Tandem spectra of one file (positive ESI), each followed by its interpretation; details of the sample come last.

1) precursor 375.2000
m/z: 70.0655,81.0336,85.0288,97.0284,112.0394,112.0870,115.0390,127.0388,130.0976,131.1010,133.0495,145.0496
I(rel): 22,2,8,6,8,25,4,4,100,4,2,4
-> Low-mass fragments fit 112.0394 C5H6NO2+, 85.0288 C4H5O2+, 70.0655 C4H8N+. Possible markers: 70.0655 (proline immonium). It comes off at 22 s.

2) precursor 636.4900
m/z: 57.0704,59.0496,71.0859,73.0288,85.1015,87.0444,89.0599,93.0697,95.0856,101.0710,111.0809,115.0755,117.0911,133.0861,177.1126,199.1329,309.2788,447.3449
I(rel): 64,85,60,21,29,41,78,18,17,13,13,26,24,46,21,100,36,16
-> Low-mass fragments fit 111.0809 C7H11O+, 101.0710 C4H9N2O+, 95.0856 C7H11+, 93.0697 C7H9+, 89.0599 C4H9O2+, 87.0444 C4H7O2+, 85.1015 C6H13+, 73.0288 C3H5O2+, 71.0859 C5H11+, 59.0496 C3H7O+, 57.0704 C4H9+. Possible markers: 89.0599 (polyethylene glycol unit). It comes off at 329 s.

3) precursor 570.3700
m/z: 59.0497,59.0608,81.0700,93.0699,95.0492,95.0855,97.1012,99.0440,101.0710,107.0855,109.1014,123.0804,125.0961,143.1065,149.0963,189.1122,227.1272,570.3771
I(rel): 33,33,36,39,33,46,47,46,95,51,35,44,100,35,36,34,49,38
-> Low-mass fragments fit 109.1014 C8H13+, 107.0855 C8H11+, 101.0710 C4H9N2O+, 97.1012 C7H13+, 95.0855 C7H11+, 93.0699 C7H9+, 81.0700 C6H9+, 59.0608 C2H7N2+, 59.0497 C3H7O+. It comes off at 202 s.

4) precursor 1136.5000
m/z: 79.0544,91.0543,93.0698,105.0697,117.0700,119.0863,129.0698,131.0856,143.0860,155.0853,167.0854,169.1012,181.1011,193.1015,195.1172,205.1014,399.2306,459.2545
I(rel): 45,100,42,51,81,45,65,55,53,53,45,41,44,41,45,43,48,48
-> Low-mass fragments fit 169.1012 C13H13+, 155.0853 C12H11+, 143.0860 C11H11+, 131.0856 C10H11+, 129.0698 C10H9+, 119.0863 C9H11+, 117.0700 C9H9+, 105.0697 C8H9+, 93.0698 C7H9+, 91.0543 C7H7+, 79.0544 C6H7+. Possible markers: 91.0543 (benzyl or tropylium). It comes off at 240 s.

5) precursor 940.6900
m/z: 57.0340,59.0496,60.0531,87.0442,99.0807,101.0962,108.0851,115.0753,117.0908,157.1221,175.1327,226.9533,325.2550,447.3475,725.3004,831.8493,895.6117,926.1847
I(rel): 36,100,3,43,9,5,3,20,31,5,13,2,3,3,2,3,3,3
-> Low-mass fragments fit 99.0807 C6H11O+, 87.0442 C4H7O2+, 59.0496 C3H7O+, 57.0340 C3H5O+. It comes off at 421 s.

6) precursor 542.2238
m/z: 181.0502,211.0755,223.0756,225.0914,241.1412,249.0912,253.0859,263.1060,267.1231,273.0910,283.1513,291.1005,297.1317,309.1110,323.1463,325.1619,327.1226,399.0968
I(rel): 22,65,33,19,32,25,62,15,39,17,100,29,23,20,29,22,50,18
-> C25H36NO12+; most likely C25H32O12 as [M+NH4]+. No structure assigned. (p = 0.98). It comes off at 108 s.
Peaks:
  297.1317: C15H21O6+
  291.1005: C19H15O3+
  273.0910: C19H13O2+
  267.1231: C14H19O5+
  263.1060: C18H15O2+
  253.0859: C16H13O3+
  249.0912: C17H13O2+
  225.0914: C15H13O2+
  223.0756: C15H11O2+
  211.0755: C14H11O2+
  181.0502: C9H9O4+

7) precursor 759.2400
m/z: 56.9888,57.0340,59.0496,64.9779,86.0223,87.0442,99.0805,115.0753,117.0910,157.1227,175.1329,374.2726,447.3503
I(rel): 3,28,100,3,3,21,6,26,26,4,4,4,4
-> Low-mass fragments fit 87.0442 C4H7O2+, 59.0496 C3H7O+, 57.0340 C3H5O+. It comes off at 450 s.

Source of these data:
Species: Homo sapiens
MS platform: Q Exactive
Sample metadata: time: day 7; material: arm skin swab; method: C18 reverse phase, positive ESI, Q Exactive; extract: ethanol-water (9:1)
Accession: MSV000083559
